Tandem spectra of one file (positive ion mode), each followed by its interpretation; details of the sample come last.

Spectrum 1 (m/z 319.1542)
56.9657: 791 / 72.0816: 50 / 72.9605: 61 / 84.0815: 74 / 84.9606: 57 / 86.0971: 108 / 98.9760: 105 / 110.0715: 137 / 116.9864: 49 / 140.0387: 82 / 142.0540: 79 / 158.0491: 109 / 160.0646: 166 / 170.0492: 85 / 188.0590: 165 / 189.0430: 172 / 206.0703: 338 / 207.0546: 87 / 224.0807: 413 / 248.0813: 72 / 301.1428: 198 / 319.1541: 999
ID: Probably not a sample metabolite as such: calcium adduct ion, CaC13H26N3O2Na+. Collision energy 27.5.

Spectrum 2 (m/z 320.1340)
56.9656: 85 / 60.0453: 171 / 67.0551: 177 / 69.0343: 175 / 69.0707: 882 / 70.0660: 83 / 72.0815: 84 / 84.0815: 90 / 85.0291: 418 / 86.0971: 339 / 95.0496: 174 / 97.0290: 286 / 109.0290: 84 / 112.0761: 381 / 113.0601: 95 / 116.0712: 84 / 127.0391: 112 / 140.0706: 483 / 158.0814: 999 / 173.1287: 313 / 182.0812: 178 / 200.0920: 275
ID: Ion C13H22NO8+, likely [M+H]+ of C13H21NO8; structure open. Collision energy 27.5.
Peak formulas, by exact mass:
m/z 60.0453 C2H6NO+
m/z 67.0551 C5H7+
m/z 69.0343 C4H5O+
m/z 69.0707 C5H9+
m/z 70.0660 C4H8N+
m/z 72.0815 C4H10N+
m/z 84.0815 C5H10N+
m/z 85.0291 C4H5O2+
m/z 86.0971 C5H12N+
m/z 95.0496 C6H7O+
m/z 97.0290 C5H5O2+
m/z 109.0290 C6H5O2+
m/z 112.0761 C6H10NO+
m/z 113.0601 C6H9O2+
m/z 116.0712 C5H10NO2+
m/z 127.0391 C6H7O3+
m/z 140.0706 C7H10NO2+
m/z 158.0814 C7H12NO3+
m/z 182.0812 C9H12NO3+
m/z 200.0920 C9H14NO4+

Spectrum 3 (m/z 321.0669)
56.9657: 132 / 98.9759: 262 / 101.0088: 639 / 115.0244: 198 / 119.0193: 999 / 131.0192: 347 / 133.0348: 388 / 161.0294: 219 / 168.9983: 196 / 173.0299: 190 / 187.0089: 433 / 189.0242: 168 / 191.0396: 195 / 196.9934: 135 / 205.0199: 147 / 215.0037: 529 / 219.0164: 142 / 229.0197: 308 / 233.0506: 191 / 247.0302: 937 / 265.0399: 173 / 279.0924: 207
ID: Losses from the precursor: C5H8O4 to 189.0242. Collision energy 27.5.

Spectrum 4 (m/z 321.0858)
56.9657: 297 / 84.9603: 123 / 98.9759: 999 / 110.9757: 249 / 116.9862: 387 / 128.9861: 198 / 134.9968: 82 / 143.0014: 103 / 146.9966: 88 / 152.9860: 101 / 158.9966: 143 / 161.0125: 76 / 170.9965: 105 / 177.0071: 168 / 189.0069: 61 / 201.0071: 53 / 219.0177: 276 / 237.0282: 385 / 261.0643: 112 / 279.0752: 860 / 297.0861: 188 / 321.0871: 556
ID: Probably not a sample metabolite as such: calcium adduct ion, CaC11H21O8+. Collision energy 27.5.

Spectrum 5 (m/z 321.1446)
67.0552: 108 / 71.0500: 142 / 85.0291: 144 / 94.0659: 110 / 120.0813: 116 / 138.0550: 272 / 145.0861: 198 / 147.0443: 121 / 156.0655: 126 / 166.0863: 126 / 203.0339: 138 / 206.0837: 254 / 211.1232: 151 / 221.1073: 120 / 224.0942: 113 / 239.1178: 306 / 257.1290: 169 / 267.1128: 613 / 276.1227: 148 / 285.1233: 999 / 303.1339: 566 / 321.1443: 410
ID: [M+H]+ of C16H20N2O5; a weak lead is Cc1ncc(CO)c(Cc2nc(C)c(O)c(CO)c2CO)c1O or something close to it. Likely class: Pyridines and derivatives. Collision energy 27.5.
Structure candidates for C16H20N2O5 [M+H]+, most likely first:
0.32 Cc1ncc(CO)c(Cc2nc(C)c(O)c(CO)c2CO)c1O
0.05 Cc1ncc(CO)c(CO)c1Oc1c(C)ncc(CO)c1CO
0.04 Cc1ncc(Cc2nc(C)c(O)c(CO)c2CO)c(CO)c1O
0.59 none of these
Peak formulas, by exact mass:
m/z 67.0552 C5H7+
m/z 71.0500 C4H7O+
m/z 85.0291 C4H5O2+
m/z 94.0659 C6H8N+
m/z 120.0813 C8H10N+
m/z 138.0550 C7H8NO2+
m/z 145.0861 C7H13O3+
m/z 147.0443 C9H7O2+
m/z 156.0655 C7H10NO3+
m/z 166.0863 C9H12NO2+
m/z 203.0339 C11H7O4+
m/z 206.0837 C14H10N2+•
m/z 211.1232 C14H15N2+
m/z 221.1073 C15H13N2+
m/z 224.0942 C14H12N2O+•
m/z 239.1178 C15H15N2O+
m/z 257.1290 C15H17N2O2+
m/z 267.1128 C16H15N2O2+
m/z 285.1233 C16H17N2O3+
m/z 303.1339 C16H19N2O4+
m/z 321.1443 C16H21N2O5+ (precursor)

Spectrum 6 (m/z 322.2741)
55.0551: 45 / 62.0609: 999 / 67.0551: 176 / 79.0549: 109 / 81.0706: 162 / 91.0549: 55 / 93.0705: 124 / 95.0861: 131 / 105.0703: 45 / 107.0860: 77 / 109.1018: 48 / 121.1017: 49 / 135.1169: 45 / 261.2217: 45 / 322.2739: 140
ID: Tentatively the lipid NAE 18:3 (C20H35NO2, [M+H]+). Collision energy 27.5.
Peak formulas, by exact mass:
m/z 55.0551 C4H7+
m/z 62.0609 C2H8NO+
m/z 67.0551 C5H7+
m/z 79.0549 C6H7+
m/z 81.0706 C6H9+
m/z 91.0549 C7H7+
m/z 93.0705 C7H9+
m/z 95.0861 C7H11+
m/z 105.0703 C8H9+
m/z 107.0860 C8H11+
m/z 109.1018 C8H13+
m/z 121.1017 C9H13+
m/z 135.1169 C10H15+
m/z 261.2217 C18H29O+
m/z 322.2739 C20H36NO2+ (precursor)

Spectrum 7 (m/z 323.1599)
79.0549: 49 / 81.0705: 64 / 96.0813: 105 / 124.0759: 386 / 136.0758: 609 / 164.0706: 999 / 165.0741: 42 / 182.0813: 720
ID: Ion formula probably C16H23N2O5+. Collision energy 27.5.
Peak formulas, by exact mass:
m/z 79.0549 C6H7+
m/z 81.0705 C6H9+
m/z 96.0813 C6H10N+
m/z 124.0759 C7H10NO+
m/z 136.0758 C8H10NO+
m/z 164.0706 C9H10NO2+
m/z 182.0813 C9H12NO3+

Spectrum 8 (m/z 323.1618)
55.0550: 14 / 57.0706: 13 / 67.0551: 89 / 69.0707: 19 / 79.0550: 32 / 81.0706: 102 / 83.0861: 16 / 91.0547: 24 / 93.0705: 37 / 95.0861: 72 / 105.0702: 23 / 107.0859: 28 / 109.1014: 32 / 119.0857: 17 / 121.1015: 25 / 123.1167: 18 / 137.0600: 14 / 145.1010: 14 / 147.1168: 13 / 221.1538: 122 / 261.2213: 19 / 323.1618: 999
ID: Tentatively adrenosterone, CC12CC(=O)C3C(CCC4=CC(=O)CCC43C)C1CCC2=O (C19H24O3, [M+Na]+). Collision energy 27.5.
Structure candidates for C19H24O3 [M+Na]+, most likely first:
0.58 adrenosterone, CC12CC(=O)C3C(CCC4=CC(=O)CCC43C)C1CCC2=O
0.42 none of these
Peak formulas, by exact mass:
m/z 55.0550 C4H7+
m/z 57.0706 C4H9+
m/z 67.0551 C5H7+
m/z 69.0707 C5H9+
m/z 79.0550 C6H7+
m/z 81.0706 C6H9+
m/z 83.0861 C6H11+
m/z 91.0547 C7H7+
m/z 93.0705 C7H9+
m/z 95.0861 C7H11+
m/z 105.0702 C8H9+
m/z 107.0859 C8H11+
m/z 109.1014 C8H13+
m/z 119.0857 C9H11+
m/z 121.1015 C9H13+
m/z 123.1167 C9H15+
m/z 137.0600 C8H9O2+
m/z 145.1010 C11H13+
m/z 147.1168 C11H15+
m/z 221.1538 C14H21O2+
m/z 323.1618 C19H24NaO3+ (precursor)

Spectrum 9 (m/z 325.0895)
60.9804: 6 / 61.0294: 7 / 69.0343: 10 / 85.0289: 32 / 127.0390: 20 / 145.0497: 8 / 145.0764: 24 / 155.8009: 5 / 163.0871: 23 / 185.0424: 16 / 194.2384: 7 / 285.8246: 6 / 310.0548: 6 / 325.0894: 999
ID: Small ions: 145.0764 C9H9N2+, 145.0497 C6H9O4+, 127.0390 C6H7O3+, 85.0289 C4H5O2+. Ranked ion formulas (unconfirmed): C11H13N6O6+ 0.19. Collision energy 27.5.

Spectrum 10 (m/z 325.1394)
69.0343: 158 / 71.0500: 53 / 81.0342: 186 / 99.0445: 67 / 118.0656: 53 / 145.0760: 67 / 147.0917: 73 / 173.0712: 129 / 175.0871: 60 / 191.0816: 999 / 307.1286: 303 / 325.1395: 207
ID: Likely Quinoxalinedione + 2Methyl +, Cc1cc2[nH]c(=O)c(=O)n(CC(O)C(O)C(O)CO)c2cc1C (C15H20N2O6, [M+H]+). Likely class: Diazanaphthalenes. Collision energy 27.5.
Structure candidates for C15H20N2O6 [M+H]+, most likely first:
0.83 Quinoxalinedione + 2Methyl +, Cc1cc2[nH]c(=O)c(=O)n(CC(O)C(O)C(O)CO)c2cc1C
0.17 none of these
Peak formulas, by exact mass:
m/z 69.0343 C4H5O+
m/z 71.0500 C4H7O+
m/z 81.0342 C5H5O+
m/z 99.0445 C5H7O2+
m/z 118.0656 C8H8N+
m/z 145.0760 C9H9N2+
m/z 147.0917 C9H11N2+
m/z 173.0712 C10H9N2O+
m/z 175.0871 C10H11N2O+
m/z 191.0816 C10H11N2O2+ from *n1c(=O)c(=O)[nH]c2cc(C)c(C)cc21
m/z 307.1286 C15H19N2O5+
m/z 325.1395 C15H21N2O6+ (precursor)

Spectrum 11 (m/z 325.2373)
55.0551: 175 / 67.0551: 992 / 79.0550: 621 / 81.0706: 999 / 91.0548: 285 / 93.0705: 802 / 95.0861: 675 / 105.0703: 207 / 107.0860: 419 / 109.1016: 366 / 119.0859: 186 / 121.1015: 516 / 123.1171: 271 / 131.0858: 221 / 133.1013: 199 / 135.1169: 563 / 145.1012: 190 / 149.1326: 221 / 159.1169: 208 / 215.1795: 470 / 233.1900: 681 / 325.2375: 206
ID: Probably MG 16:3, C19H32O4, as [M+H]+. Collision energy 27.5.
Peak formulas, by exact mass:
m/z 55.0551 C4H7+
m/z 67.0551 C5H7+
m/z 79.0550 C6H7+
m/z 81.0706 C6H9+
m/z 91.0548 C7H7+
m/z 93.0705 C7H9+
m/z 95.0861 C7H11+
m/z 105.0703 C8H9+
m/z 107.0860 C8H11+
m/z 109.1016 C8H13+
m/z 119.0859 C9H11+
m/z 121.1015 C9H13+
m/z 123.1171 C9H15+
m/z 131.0858 C10H11+
m/z 133.1013 C10H13+
m/z 135.1169 C10H15+
m/z 145.1012 C11H13+
m/z 149.1326 C11H17+
m/z 159.1169 C12H15+
m/z 215.1795 C16H23+
m/z 233.1900 C16H25O+
m/z 325.2375 C19H33O4+ (precursor)

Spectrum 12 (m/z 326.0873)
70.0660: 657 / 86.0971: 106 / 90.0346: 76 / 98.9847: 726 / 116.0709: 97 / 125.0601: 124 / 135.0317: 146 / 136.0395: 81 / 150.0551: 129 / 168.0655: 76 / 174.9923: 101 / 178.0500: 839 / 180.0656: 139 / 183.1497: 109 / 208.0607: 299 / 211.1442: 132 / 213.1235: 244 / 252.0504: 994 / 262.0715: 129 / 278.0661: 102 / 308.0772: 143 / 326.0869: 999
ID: Ion C14H16NO8+, likely [M+H]+ of C14H15NO8; structure open. Collision energy 27.5.
Peak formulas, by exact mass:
m/z 70.0660 C4H8N+
m/z 90.0346 C6H4N+
m/z 116.0709 C5H10NO2+
m/z 125.0601 C7H9O2+
m/z 135.0317 C7H5NO2+•
m/z 136.0395 C7H6NO2+
m/z 150.0551 C8H8NO2+
m/z 168.0655 C8H10NO3+
m/z 178.0500 C9H8NO3+
m/z 180.0656 C9H10NO3+
m/z 208.0607 C10H10NO4+
m/z 252.0504 C11H10NO6+
m/z 262.0715 C13H12NO5+
m/z 278.0661 C13H12NO6+
m/z 308.0772 C14H14NO7+
m/z 326.0869 C14H16NO8+ (precursor)

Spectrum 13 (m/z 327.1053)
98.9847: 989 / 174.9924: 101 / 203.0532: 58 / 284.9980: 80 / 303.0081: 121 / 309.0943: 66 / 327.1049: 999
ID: Ranked ion formulas (unconfirmed): C13H20NaO8+ 0.26. Collision energy 27.5.

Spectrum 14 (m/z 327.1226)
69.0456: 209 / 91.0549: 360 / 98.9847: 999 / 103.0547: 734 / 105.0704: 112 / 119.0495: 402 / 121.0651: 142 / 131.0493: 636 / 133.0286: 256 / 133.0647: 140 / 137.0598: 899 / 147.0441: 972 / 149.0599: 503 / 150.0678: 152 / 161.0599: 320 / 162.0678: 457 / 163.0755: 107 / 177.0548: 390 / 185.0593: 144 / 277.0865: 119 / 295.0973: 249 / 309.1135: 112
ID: Ion formula C19H19O5+; adduct and structure open. Collision energy 27.5.
Peak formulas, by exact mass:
m/z 91.0549 C7H7+
m/z 103.0547 C8H7+
m/z 105.0704 C8H9+
m/z 119.0495 C8H7O+
m/z 121.0651 C8H9O+
m/z 131.0493 C9H7O+
m/z 133.0286 C8H5O2+
m/z 133.0647 C9H9O+
m/z 137.0598 C8H9O2+
m/z 147.0441 C9H7O2+
m/z 149.0599 C9H9O2+
m/z 150.0678 C9H10O2+•
m/z 161.0599 C10H9O2+
m/z 162.0678 C10H10O2+•
m/z 163.0755 C10H11O2+
m/z 177.0548 C10H9O3+
m/z 185.0593 C12H9O2+
m/z 277.0865 C18H13O3+
m/z 295.0973 C18H15O4+
m/z 309.1135 C19H17O4+

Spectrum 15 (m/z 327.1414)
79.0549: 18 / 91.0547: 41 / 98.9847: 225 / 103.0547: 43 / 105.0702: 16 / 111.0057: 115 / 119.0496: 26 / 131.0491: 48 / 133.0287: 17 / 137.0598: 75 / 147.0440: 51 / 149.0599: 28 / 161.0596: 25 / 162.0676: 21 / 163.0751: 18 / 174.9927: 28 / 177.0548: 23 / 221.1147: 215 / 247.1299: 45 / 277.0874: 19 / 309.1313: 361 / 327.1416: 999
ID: Ion formula probably C14H24NaO7+. Collision energy 27.5.
Peak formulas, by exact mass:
m/z 79.0549 C6H7+
m/z 91.0547 C7H7+
m/z 103.0547 C8H7+
m/z 105.0702 C8H9+
m/z 111.0057 C3H4NaO3+
m/z 119.0496 C8H7O+
m/z 131.0491 C9H7O+
m/z 133.0287 C8H5O2+
m/z 137.0598 C8H9O2+
m/z 147.0440 C9H7O2+
m/z 149.0599 C9H9O2+
m/z 161.0596 C10H9O2+
m/z 163.0751 C10H11O2+
m/z 177.0548 C10H9O3+
m/z 221.1147 C11H18NaO3+
m/z 309.1313 C14H22NaO6+
m/z 327.1416 C14H24NaO7+ (precursor)

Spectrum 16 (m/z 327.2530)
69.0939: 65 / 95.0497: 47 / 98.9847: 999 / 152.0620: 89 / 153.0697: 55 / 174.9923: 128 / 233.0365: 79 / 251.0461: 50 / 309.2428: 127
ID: Ion formula probably C19H35O4+. The call may need more than this one scan. Some main peaks are unassigned, so the spectrum may be mixed. Collision energy 27.5.

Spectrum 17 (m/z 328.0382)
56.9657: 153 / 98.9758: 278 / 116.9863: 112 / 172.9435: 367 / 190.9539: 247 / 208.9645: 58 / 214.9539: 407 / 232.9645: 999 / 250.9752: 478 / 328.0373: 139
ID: Reads as inorganic or metal-containing ion. Collision energy 27.5.

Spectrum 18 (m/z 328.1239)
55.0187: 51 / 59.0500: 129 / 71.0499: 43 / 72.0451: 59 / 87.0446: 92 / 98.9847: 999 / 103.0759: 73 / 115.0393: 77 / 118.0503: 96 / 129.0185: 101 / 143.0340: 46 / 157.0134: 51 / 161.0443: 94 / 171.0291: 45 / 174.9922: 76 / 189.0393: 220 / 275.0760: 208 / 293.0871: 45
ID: Small ions: 118.0503 C4H8NO3+, 115.0393 C5H7O3+, 103.0759 C5H11O2+, 87.0446 C4H7O2+. Collision energy 27.5.

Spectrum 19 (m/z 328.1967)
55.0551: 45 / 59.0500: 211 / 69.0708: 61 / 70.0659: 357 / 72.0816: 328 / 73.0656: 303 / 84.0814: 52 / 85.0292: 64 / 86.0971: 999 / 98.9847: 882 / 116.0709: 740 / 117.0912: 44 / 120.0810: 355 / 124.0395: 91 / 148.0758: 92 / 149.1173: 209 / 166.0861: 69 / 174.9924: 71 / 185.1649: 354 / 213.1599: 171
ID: Small ions: 149.1173 C7H17O3+, 124.0395 C6H6NO2+, 120.0810 C8H10N+, 116.0709 C5H10NO2+, 86.0971 C5H12N+, 84.0814 C5H10N+. Collision energy 27.5.

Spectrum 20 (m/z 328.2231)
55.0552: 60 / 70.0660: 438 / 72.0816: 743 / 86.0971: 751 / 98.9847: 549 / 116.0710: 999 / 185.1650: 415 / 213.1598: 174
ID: [M+H]+ of C16H29N3O4; a weak lead is Leu-Val-Pro, CC(C)CC(N)C(=O)NC(C(=O)N1CCCC1C(=O)O)C(C)C or something close to it. Likely class: Carboxylic acids and derivatives. Collision energy 27.5.
Structure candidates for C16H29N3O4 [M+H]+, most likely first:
0.10 Ile-Val-Pro, CCC(C)C(N)C(=O)NC(C(=O)N1CCCC1C(=O)O)C(C)C
0.08 Val-Ile-Pro, CCC(C)C(NC(=O)C(N)C(C)C)C(=O)N1CCCC1C(=O)O
0.06 Leu-Val-Pro, CC(C)CC(N)C(=O)NC(C(=O)N1CCCC1C(=O)O)C(C)C
0.04 Val-Leu-Pro, CC(C)CC(NC(=O)C(N)C(C)C)C(=O)N1CCCC1C(=O)O
0.72 none of these
Peak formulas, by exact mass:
m/z 55.0552 C4H7+
m/z 70.0660 C4H8N+
m/z 72.0816 C4H10N+
m/z 86.0971 C5H12N+
m/z 116.0710 C5H10NO2+
m/z 185.1650 C10H21N2O+
m/z 213.1598 C11H21N2O2+

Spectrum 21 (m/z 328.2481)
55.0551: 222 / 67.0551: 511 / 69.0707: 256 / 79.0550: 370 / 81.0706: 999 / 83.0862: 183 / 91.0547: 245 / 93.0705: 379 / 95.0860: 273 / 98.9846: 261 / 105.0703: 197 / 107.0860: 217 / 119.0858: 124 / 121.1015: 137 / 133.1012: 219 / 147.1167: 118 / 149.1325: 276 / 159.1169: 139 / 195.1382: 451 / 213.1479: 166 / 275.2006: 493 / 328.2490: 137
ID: Ion C18H34NO4+, likely [M+NH4]+ of C18H30O4; structure open. Collision energy 27.5.
Peak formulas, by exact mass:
m/z 55.0551 C4H7+
m/z 67.0551 C5H7+
m/z 69.0707 C5H9+
m/z 79.0550 C6H7+
m/z 81.0706 C6H9+
m/z 83.0862 C6H11+
m/z 91.0547 C7H7+
m/z 93.0705 C7H9+
m/z 95.0860 C7H11+
m/z 105.0703 C8H9+
m/z 107.0860 C8H11+
m/z 119.0858 C9H11+
m/z 121.1015 C9H13+
m/z 133.1012 C10H13+
m/z 147.1167 C11H15+
m/z 149.1325 C11H17+
m/z 159.1169 C12H15+
m/z 195.1382 C12H19O2+
m/z 275.2006 C18H27O2+
m/z 328.2490 C18H34NO4+ (precursor)

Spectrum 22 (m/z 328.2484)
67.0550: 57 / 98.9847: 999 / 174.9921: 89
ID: Ion C18H34NO4+, likely [M+NH4]+ of C18H30O4; structure open. Some main peaks are unassigned, so the spectrum may be mixed. Collision energy 27.5.

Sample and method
Study organism: Platycodon grandiflorus
Acquired on: Q Exactive
Data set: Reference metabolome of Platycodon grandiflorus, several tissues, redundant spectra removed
